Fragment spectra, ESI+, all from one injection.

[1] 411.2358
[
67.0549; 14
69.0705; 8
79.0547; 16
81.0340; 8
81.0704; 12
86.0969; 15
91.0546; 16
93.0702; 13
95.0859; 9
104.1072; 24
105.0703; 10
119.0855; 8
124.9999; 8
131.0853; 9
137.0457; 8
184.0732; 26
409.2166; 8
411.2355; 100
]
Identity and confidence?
Fragments with one fitting formula: 131.0853 C10H11+, 119.0855 C9H11+, 105.0703 C8H9+, 104.1072 C5H14NO+, 95.0859 C7H11+, 93.0702 C7H9+, 91.0546 C7H7+, 86.0969 C5H12N+, 81.0704 C6H9+, 81.0340 C5H5O+, 79.0547 C6H7+, 69.0705 C5H9+, 67.0549 C5H7+. Often a marker: 104.1072 (choline), 91.0546 (benzyl or tropylium); isomers are possible. Formula: undetermined. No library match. Retention 2.5 min.

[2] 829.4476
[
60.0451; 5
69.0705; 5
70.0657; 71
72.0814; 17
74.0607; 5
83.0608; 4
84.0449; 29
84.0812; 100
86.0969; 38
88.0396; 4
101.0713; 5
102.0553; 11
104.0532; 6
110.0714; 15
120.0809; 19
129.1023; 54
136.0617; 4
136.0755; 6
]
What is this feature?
Fragments with one fitting formula: 129.1023 C6H13N2O+, 120.0809 C8H10N+, 110.0714 C5H8N3+, 102.0553 C4H8NO2+, 101.0713 C4H9N2O+, 86.0969 C5H12N+, 84.0812 C5H10N+, 84.0449 C4H6NO+, 72.0814 C4H10N+, 70.0657 C4H8N+, 60.0451 C2H6NO+. Often a marker: 120.0809 (phenylalanine immonium), 84.0812 (lysine or pipecolate immonium), 84.0449 (glutamate or glutamine fragment); isomers are possible. Formula: undetermined. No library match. Retention 6.2 min.

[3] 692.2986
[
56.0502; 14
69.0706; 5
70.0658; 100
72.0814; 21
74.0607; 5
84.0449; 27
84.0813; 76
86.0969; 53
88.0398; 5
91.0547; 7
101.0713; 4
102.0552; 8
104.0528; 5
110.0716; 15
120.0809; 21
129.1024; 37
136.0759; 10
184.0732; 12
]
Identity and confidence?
Fragments with one fitting formula: 136.0759 C8H10NO+, 129.1024 C6H13N2O+, 120.0809 C8H10N+, 110.0716 C5H8N3+, 102.0552 C4H8NO2+, 91.0547 C7H7+, 86.0969 C5H12N+, 84.0813 C5H10N+, 84.0449 C4H6NO+, 72.0814 C4H10N+, 70.0658 C4H8N+, 69.0706 C5H9+, 56.0502 C3H6N+. Often a marker: 120.0809 (phenylalanine immonium), 110.0716 (histidine immonium), 84.0813 (lysine or pipecolate immonium); isomers are possible. Ranked ion formulas (unconfirmed): C37H46N3O8S+ (score 0.08, explains 98%). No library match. Retention 6.0 min.

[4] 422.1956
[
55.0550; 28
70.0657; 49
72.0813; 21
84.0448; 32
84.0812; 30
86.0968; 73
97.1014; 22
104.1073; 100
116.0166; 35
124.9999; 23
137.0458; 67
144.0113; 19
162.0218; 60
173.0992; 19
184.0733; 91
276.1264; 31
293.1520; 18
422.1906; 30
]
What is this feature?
Fragments with one fitting formula: 104.1073 C5H14NO+, 97.1014 C7H13+, 86.0968 C5H12N+, 84.0812 C5H10N+, 84.0448 C4H6NO+, 72.0813 C4H10N+, 70.0657 C4H8N+, 55.0550 C4H7+. Often a marker: 104.1073 (choline), 84.0812 (lysine or pipecolate immonium), 84.0448 (glutamate or glutamine fragment); isomers are possible. Formula: undetermined. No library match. Retention 2.2 min.

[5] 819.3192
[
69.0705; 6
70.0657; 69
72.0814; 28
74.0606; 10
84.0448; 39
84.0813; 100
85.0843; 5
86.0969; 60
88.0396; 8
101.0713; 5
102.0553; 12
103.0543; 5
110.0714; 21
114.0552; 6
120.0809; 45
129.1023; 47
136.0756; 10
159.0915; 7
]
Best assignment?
Fragments with one fitting formula: 159.0915 C10H11N2+, 120.0809 C8H10N+, 114.0552 C5H8NO2+, 110.0714 C5H8N3+, 103.0543 C8H7+, 102.0553 C4H8NO2+, 101.0713 C4H9N2O+, 88.0396 C3H6NO2+, 86.0969 C5H12N+, 84.0813 C5H10N+, 84.0448 C4H6NO+, 74.0606 C3H8NO+, 72.0814 C4H10N+, 70.0657 C4H8N+, 69.0705 C5H9+. Often a marker: 120.0809 (phenylalanine immonium), 110.0714 (histidine immonium), 84.0813 (lysine or pipecolate immonium); isomers are possible. Formula: undetermined. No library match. Retention 6.1 min.

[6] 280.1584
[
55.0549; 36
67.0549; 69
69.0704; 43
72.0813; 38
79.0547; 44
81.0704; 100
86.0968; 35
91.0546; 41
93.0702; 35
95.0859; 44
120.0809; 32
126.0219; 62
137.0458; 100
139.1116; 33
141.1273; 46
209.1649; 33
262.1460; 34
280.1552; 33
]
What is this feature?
Fragments with one fitting formula: 120.0809 C8H10N+, 95.0859 C7H11+, 93.0702 C7H9+, 91.0546 C7H7+, 86.0968 C5H12N+, 81.0704 C6H9+, 79.0547 C6H7+, 72.0813 C4H10N+, 69.0704 C5H9+, 67.0549 C5H7+, 55.0549 C4H7+. Often a marker: 120.0809 (phenylalanine immonium), 91.0546 (benzyl or tropylium), 86.0968 (leucine or isoleucine immonium); isomers are possible. Formula: undetermined. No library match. Retention 2.2 min.

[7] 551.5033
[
55.0549; 11 C4H7+
57.0706; 98 C4H9+
67.0548; 24 C5H7+
69.0705; 16 C5H9+
71.0861; 48 C5H11+
81.0703; 41 C6H9+
83.0860; 25 C6H11+
85.1015; 27 C6H13+
95.0859; 44 C7H11+
97.1016; 12 C7H13+
109.1012; 18 C8H13+
239.2365; 14 C16H31O+
327.0778; 28
383.1389; 5
439.2022; 12
495.2649; 23
496.2690; 9
551.5032; 100 C35H67O4+ (precursor)
]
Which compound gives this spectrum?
Best ion formula, uncertain: C35H67O4+. Retention 5.3 min.

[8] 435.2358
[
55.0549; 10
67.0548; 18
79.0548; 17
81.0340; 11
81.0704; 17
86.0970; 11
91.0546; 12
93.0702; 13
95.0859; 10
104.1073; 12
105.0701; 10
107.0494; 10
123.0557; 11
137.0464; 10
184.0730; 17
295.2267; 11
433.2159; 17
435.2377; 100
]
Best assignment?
Fragments with one fitting formula: 137.0464 C5H5N4O+, 123.0557 C6H7N2O+, 107.0494 C7H7O+, 105.0701 C8H9+, 104.1073 C5H14NO+, 95.0859 C7H11+, 93.0702 C7H9+, 91.0546 C7H7+, 86.0970 C5H12N+, 81.0704 C6H9+, 81.0340 C5H5O+, 79.0548 C6H7+, 67.0548 C5H7+, 55.0549 C4H7+. Often a marker: 104.1073 (choline), 91.0546 (benzyl or tropylium); isomers are possible. Formula: undetermined. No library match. Retention 2.5 min.

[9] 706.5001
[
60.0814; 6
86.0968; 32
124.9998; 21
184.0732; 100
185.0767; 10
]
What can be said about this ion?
Fragments with one fitting formula: 86.0968 C5H12N+, 60.0814 C3H10N+. Formula: undetermined. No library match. Retention 3.2 min.

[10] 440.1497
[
70.0657; 23 C4H8N+
86.0969; 16 C5H12N+
87.0267; 19 C4H7S+
91.0546; 18 C7H7+
104.1073; 13 C5H14NO+
106.0654; 100 C7H8N+
114.0373; 23 C5H8NS+
118.0652; 23 C8H8N+
146.0599; 21 C9H8NO+
160.0425; 39 C6H10NO2S+
173.0708; 15 C10H9N2O+
184.0734; 14 C9H12O4+•
187.0535; 12 C7H11N2O2S+
201.0658; 15 C11H9N2O2+
236.0914; 16 C12H14NO4+
264.0863; 25 C13H14NO5+
281.1127; 59 C13H17N2O5+
333.0898; 34 C16H17N2O4S+
]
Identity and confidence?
C19H26N3O7S+; most likely C19H25N3O7S as [M+H]+. No structure assigned. Retention 2.2 min.

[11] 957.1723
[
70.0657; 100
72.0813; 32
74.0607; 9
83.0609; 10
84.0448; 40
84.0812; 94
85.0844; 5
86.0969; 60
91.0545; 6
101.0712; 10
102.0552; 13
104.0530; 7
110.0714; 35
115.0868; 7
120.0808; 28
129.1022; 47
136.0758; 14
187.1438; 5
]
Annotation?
Fragments with one fitting formula: 136.0758 C8H10NO+, 120.0808 C8H10N+, 115.0868 C5H11N2O+, 110.0714 C5H8N3+, 102.0552 C4H8NO2+, 101.0712 C4H9N2O+, 91.0545 C7H7+, 86.0969 C5H12N+, 84.0812 C5H10N+, 84.0448 C4H6NO+, 83.0609 C4H7N2+, 74.0607 C3H8NO+, 72.0813 C4H10N+, 70.0657 C4H8N+. Often a marker: 120.0808 (phenylalanine immonium), 110.0714 (histidine immonium), 86.0969 (leucine or isoleucine immonium); isomers are possible. Formula: undetermined. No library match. Retention 6.1 min.

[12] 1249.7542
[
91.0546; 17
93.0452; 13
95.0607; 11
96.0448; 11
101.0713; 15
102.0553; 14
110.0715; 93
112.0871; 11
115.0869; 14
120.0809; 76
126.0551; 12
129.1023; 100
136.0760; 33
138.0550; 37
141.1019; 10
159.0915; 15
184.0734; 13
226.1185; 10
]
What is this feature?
Fragments with one fitting formula: 159.0915 C10H11N2+, 136.0760 C8H10NO+, 129.1023 C6H13N2O+, 126.0551 C6H8NO2+, 120.0809 C8H10N+, 115.0869 C5H11N2O+, 112.0871 C5H10N3+, 110.0715 C5H8N3+, 102.0553 C4H8NO2+, 101.0713 C4H9N2O+, 96.0448 C5H6NO+, 95.0607 C5H7N2+, 93.0452 C5H5N2+, 91.0546 C7H7+. Often a marker: 159.0915 (tryptophan immonium), 136.0760 (tyrosine immonium), 120.0809 (phenylalanine immonium); isomers are possible. Formula: undetermined. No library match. Retention 6.0 min.

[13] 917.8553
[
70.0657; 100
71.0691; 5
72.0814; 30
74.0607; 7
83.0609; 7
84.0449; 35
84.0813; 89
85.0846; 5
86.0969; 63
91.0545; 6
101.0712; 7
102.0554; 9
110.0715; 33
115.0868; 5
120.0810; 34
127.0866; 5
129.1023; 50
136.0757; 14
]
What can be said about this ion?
Fragments with one fitting formula: 129.1023 C6H13N2O+, 120.0810 C8H10N+, 115.0868 C5H11N2O+, 110.0715 C5H8N3+, 102.0554 C4H8NO2+, 101.0712 C4H9N2O+, 91.0545 C7H7+, 86.0969 C5H12N+, 84.0813 C5H10N+, 84.0449 C4H6NO+, 83.0609 C4H7N2+, 74.0607 C3H8NO+, 72.0814 C4H10N+, 70.0657 C4H8N+. Often a marker: 120.0810 (phenylalanine immonium), 110.0715 (histidine immonium), 84.0813 (lysine or pipecolate immonium); isomers are possible. Formula: undetermined. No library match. Retention 6.0 min.

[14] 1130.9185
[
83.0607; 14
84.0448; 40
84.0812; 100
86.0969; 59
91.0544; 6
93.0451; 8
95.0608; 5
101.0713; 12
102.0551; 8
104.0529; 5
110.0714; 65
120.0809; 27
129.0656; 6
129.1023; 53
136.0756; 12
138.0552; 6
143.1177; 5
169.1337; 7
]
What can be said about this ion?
Fragments with one fitting formula: 138.0552 C7H8NO2+, 129.0656 C5H9N2O2+, 120.0809 C8H10N+, 110.0714 C5H8N3+, 102.0551 C4H8NO2+, 101.0713 C4H9N2O+, 95.0608 C5H7N2+, 93.0451 C5H5N2+, 91.0544 C7H7+, 86.0969 C5H12N+, 84.0812 C5H10N+, 84.0448 C4H6NO+, 83.0607 C4H7N2+. Often a marker: 120.0809 (phenylalanine immonium), 110.0714 (histidine immonium), 84.0812 (lysine or pipecolate immonium); isomers are possible. Formula: undetermined. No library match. Retention 6.1 min.

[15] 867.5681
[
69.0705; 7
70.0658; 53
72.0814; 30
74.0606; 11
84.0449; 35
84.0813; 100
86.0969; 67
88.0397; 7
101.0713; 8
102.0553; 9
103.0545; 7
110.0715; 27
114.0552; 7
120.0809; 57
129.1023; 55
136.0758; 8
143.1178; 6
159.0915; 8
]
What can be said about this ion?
Fragments with one fitting formula: 159.0915 C10H11N2+, 136.0758 C8H10NO+, 129.1023 C6H13N2O+, 120.0809 C8H10N+, 114.0552 C5H8NO2+, 110.0715 C5H8N3+, 103.0545 C8H7+, 102.0553 C4H8NO2+, 101.0713 C4H9N2O+, 88.0397 C3H6NO2+, 86.0969 C5H12N+, 84.0813 C5H10N+, 84.0449 C4H6NO+, 74.0606 C3H8NO+, 72.0814 C4H10N+, 70.0658 C4H8N+, 69.0705 C5H9+. Often a marker: 120.0809 (phenylalanine immonium), 110.0715 (histidine immonium), 86.0969 (leucine or isoleucine immonium); isomers are possible. Formula: undetermined. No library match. Retention 6.0 min.

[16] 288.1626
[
55.0550; 25 C4H7+
67.0548; 52 C5H7+
69.0704; 36 C5H9+
79.0547; 60 C6H7+
81.0703; 68 C6H9+
85.0288; 78 C4H5O2+
88.0397; 31 C3H6NO2+
91.0546; 45 C7H7+
92.0498; 41 C6H6N+
93.0702; 55 C7H9+
95.0859; 35 C7H11+
105.0701; 33 C8H9+
107.0858; 39 C8H11+
108.0446; 70 C6H6NO+
113.0599; 68 C6H9O2+
137.0458; 33
156.0112; 100 C6H6NO2S+
175.0871; 24
]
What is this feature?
Best ion formula, uncertain: C14H26NO3S+. Retention 2.4 min.

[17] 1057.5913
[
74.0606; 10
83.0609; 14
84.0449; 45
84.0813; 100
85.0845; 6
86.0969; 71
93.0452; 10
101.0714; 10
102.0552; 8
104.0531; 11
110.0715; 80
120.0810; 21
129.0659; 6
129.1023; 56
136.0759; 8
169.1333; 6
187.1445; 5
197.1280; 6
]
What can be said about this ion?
Fragments with one fitting formula: 136.0759 C8H10NO+, 129.1023 C6H13N2O+, 129.0659 C5H9N2O2+, 120.0810 C8H10N+, 110.0715 C5H8N3+, 102.0552 C4H8NO2+, 101.0714 C4H9N2O+, 93.0452 C5H5N2+, 86.0969 C5H12N+, 84.0813 C5H10N+, 84.0449 C4H6NO+, 83.0609 C4H7N2+, 74.0606 C3H8NO+. Often a marker: 120.0810 (phenylalanine immonium), 110.0715 (histidine immonium), 86.0969 (leucine or isoleucine immonium); isomers are possible. Formula: undetermined. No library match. Retention 6.1 min.

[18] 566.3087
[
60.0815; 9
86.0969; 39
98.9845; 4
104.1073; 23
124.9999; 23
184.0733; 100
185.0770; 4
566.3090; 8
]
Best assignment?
Fragments with one fitting formula: 104.1073 C5H14NO+, 86.0969 C5H12N+, 60.0815 C3H10N+. Often a marker: 104.1073 (choline); isomers are possible. Ranked ion formulas (unconfirmed): C31H45NNaO7+ (score 0.09, explains 91%). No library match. Retention 2.5 min.

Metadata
Sample origin: Mus musculus
Mass spectrometer: Q Exactive
Preparation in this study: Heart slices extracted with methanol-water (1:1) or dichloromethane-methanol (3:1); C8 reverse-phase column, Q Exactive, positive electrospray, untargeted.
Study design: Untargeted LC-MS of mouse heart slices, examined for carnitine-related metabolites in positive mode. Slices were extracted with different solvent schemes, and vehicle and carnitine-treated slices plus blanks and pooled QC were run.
Run details: treatment: carnitine; extract: methanol-water (1:1); latitude and longitude as deposited: 35.19 N, 97.44 W; method: C8 column, positive mode, Q Exactive; material: heart slices
Study: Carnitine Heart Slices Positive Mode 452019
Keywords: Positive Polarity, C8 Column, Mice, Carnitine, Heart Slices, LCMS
